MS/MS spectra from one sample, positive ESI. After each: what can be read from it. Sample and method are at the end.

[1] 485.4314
++++ (>60%): [485.4308 [C28H57N2O4+ precursor]]
+++ (25-60%): [100.1126 [C6H14N+]]
++ (5-25%): [324.2301 326.2900 444.2581]
+ (<5%): [55.0579 83.0835 83.0901 100.1400 305.2338 323.2239 365.2610 425.1548 425.1883 425.2916 468.4030 [C28H54NO4+ (NH3 lost)]]
Call: Tentative composition C28H57N2O4+. This scan alone may not settle the call. RT = 198 s

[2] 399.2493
++++ (>60%): [399.2472 [C18H40O7P+ precursor]]
+++ (25-60%): [299.1601 [C12H28O6P+ (piece *OP(=O)(OCCOCCCC)OCCOCCCC)]]
++ (5-25%): [199.0733 [C6H16O5P+] 256.9647 338.9703 381.3091 382.3737]
+ (<5%): [57.0727 59.0623 100.1134 101.0948 131.0792 143.0175 180.9738 209.1333 273.2068 [C15H29O4+] 338.9494 382.3530]
Call: Likely Tri(butoxyethyl)phosphate, CCCCOCCOP(=O)(OCCOCCCC)OCCOCCCC (C18H39O7P, [M+H]+). This scan alone may not settle the call. RT = 208 s.
Ranked candidates for C18H39O7P [M+H]+: Tri(butoxyethyl)phosphate, CCCCOCCOP(=O)(OCCOCCCC)OCCOCCCC: 0.85; none of these: 0.15

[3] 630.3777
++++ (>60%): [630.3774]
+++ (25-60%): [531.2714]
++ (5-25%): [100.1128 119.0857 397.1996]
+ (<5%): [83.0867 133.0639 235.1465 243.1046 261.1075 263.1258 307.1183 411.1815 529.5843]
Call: Fragments with one fitting formula: 119.0857 C9H11+, 100.1128 C6H14N+. Ranked ion formulas (unconfirmed): C39H52NO6+ (90% of fragment height); C32H57NO9P+ (90% of fragment height). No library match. RT = 209 s

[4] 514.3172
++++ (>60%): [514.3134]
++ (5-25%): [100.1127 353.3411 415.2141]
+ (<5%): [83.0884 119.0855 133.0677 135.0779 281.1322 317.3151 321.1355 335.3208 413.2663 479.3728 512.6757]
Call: Fragments with one fitting formula: 119.0855 C9H11+, 100.1127 C6H14N+. Formula: undetermined. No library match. RT = 211 s

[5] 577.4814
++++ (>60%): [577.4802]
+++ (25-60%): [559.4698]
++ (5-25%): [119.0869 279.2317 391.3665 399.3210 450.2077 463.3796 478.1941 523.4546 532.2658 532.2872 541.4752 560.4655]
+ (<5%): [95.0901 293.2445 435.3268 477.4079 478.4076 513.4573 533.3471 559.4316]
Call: Tentative composition C36H65O5+. RT = 211 s

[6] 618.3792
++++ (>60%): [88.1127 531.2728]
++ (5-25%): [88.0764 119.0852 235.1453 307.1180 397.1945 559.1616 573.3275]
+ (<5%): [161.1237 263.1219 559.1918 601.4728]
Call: Fragments with one fitting formula: 119.0852 C9H11+, 88.1127 C5H14N+, 88.0764 C4H10NO+. Formula: undetermined. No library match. RT = 209 s

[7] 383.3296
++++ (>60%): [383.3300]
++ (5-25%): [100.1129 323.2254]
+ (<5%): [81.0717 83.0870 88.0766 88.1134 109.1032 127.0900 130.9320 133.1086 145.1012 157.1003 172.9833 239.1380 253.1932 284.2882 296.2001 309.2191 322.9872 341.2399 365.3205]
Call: Tentative composition C27H43O+. The call may need more than this one scan. RT = 203 s

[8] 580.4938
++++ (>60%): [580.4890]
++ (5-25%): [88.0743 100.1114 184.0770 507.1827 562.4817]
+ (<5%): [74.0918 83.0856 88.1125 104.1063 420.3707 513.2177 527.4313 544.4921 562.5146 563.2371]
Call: Precursor loses H2O to 562.4817. Fragments with one fitting formula: 100.1114 C6H14N+, 88.1125 C5H14N+, 83.0856 C6H11+. Formula: undetermined. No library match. RT = 204 s

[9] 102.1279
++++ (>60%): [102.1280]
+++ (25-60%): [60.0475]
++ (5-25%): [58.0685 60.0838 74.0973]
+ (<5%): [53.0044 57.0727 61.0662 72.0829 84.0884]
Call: C6H16N+; most likely C6H15N as [M+H]+. No structure assigned. RT = 203 s

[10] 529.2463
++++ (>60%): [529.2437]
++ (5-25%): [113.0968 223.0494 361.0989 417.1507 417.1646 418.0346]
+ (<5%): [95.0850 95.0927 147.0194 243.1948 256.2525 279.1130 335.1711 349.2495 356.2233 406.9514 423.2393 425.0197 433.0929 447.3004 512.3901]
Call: Fragments with one fitting formula: 113.0968 C7H13O+, 95.0850 C7H11+. Formula: undetermined. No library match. RT = 206 s

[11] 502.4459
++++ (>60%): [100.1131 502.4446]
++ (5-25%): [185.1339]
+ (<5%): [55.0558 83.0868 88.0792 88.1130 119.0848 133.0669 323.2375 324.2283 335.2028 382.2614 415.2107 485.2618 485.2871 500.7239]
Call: Fragments with one fitting formula: 100.1131 C6H14N+. Ranked ion formulas (unconfirmed): C29H60NO5+ (36% of fragment height). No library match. RT = 204 s

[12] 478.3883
++++ (>60%): [88.1130 [C5H14N+]]
++ (5-25%): [88.0766 [C4H10NO+]]
+ (<5%): [133.0865 149.0226 391.2882 443.3417 461.1063 476.8344]
Call: Tentative composition C29H52NO4+. RT = 211 s

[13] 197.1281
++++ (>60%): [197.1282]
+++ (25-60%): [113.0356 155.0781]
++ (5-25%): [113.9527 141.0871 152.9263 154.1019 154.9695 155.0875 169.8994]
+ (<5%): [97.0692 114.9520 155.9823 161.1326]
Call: Tentative composition C10H17N2O2+. This scan alone may not settle the call. RT = 210 s

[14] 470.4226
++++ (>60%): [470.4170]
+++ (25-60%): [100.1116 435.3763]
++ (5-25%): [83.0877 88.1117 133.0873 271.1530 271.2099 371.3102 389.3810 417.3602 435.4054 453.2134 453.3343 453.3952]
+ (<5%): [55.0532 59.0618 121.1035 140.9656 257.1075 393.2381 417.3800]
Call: Ion formula C28H56NO4+; adduct and structure open. This scan alone may not settle the call. RT = 211 s

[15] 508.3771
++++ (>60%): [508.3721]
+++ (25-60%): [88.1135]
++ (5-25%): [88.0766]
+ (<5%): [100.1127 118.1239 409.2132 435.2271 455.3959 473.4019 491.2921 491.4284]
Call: Fragments with one fitting formula: 100.1127 C6H14N+, 88.0766 C4H10NO+. Formula: undetermined. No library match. RT = 197 s

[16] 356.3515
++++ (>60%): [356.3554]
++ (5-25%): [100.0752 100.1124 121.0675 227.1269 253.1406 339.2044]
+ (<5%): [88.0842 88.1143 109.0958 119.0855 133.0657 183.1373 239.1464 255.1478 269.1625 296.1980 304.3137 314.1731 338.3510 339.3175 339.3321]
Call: Fragments with one fitting formula: 119.0855 C9H11+, 100.1124 C6H14N+. Formula: undetermined. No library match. RT = 205 s

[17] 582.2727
++++ (>60%): [565.2446 [C29H43O7P2+ (NH3 lost)]]
+++ (25-60%): [509.1812]
++ (5-25%): [223.0524 [C11H12O3P+] 279.1119 [C8H25O6P2+] 453.1200 [C21H27O7P2+] 582.2737 [C29H46NO7P2+ precursor]]
+ (<5%): [215.1396 241.0644 335.1795 397.0634 546.5115]
Call: Tentative composition C29H46NO7P2+. RT = 206 s

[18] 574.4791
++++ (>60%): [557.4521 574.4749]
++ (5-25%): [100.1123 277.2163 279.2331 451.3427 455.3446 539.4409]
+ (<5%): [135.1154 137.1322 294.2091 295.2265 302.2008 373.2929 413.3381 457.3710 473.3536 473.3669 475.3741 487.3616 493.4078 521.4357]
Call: Precursor loses NH3 to 557.4521, H2O + NH3 to 539.4409. Fragments with one fitting formula: 100.1123 C6H14N+. Ranked ion formulas (unconfirmed): C34H65NNaO4+ (84% of fragment height). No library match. RT = 208 s

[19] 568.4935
++++ (>60%): [533.4573 [C34H61O4+ (H2O + NH3 lost)] 568.4938 [C34H66NO5+ precursor]]
+++ (25-60%): [279.2292 497.4367 [C34H57O2+ (H9NO3 lost)] 515.4390]
++ (5-25%): [88.1107 100.1135 265.2153 [C17H29O2+] 437.3562 487.4527 [C33H59O2+ (CH7NO3 lost)] 515.4595 551.4391 551.4645 [C34H63O5+ (NH3 lost)] 551.4883]
+ (<5%): [135.1157 229.1942 243.2032 247.2057 263.2033 357.3493 469.4343 533.5184]
Call: C34H66NO5+; most likely C34H62O5 as [M+NH4]+. No structure assigned. RT = 208 s

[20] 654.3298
++++ (>60%): [637.3082 [C33H51O8P2+ (NH3 lost)]]
++ (5-25%): [581.2449 [C29H43O8P2+ (C4H11N lost)] 654.3355 [C33H54NO8P2+ precursor]]
+ (<5%): [353.1859 393.0915 525.1872 652.2837]
Call: Tentatively CC(C)(C)c1ccc(OP2(=O)OCC3(CO2)COP(=O)(Oc2ccc(C(C)(C)C)cc2C(C)(C)C)OC3)c(C(C)(C)C)c1 (C33H50O8P2, [M+NH4]+). This scan alone may not settle the call. RT = 204 s.
Ranked candidates for C33H50O8P2 [M+NH4]+: CC(C)(C)c1ccc(OP2(=O)OCC3(CO2)COP(=O)(Oc2ccc(C(C)(C)C)cc2C(C)(C)C)OC3)c(C(C)(C)C)c1: 0.57; none of these: 0.43

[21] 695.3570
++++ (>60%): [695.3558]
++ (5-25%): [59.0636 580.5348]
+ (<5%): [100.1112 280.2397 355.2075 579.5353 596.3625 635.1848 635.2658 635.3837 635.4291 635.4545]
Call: Tentative composition C35H57N2O8P2+. This ion alone may not settle the call. RT = 204 s

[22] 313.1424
++++ (>60%): [91.0551 [C7H7+] 149.0243 [C8H5O3+]]
+++ (25-60%): [313.1418 [C19H21O4+ precursor]]
++ (5-25%): [205.0839 239.0746]
+ (<5%): [55.0601 57.0722 65.0387 65.0445 100.1166 127.0889 128.9493 170.0799 196.1419 212.0942 252.9227 268.8941 271.1612]
Call: Likely Benzyl butyl phthalate, CCCCOC(=O)c1ccccc1C(=O)OCc1ccccc1 or a close isomer (C19H20O4, [M+H]+). Likely class: Benzene and substituted derivatives. This scan alone may not settle the call. RT = 203 s.
Ranked candidates for C19H20O4 [M+H]+: Benzyl butyl phthalate, CCCCOC(=O)c1ccccc1C(=O)OCc1ccccc1: 0.79; none of these: 0.21

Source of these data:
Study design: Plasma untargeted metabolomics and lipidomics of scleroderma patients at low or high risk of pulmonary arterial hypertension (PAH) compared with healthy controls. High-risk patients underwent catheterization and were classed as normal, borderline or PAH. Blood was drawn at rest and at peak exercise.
Run type: pooled QC
Method: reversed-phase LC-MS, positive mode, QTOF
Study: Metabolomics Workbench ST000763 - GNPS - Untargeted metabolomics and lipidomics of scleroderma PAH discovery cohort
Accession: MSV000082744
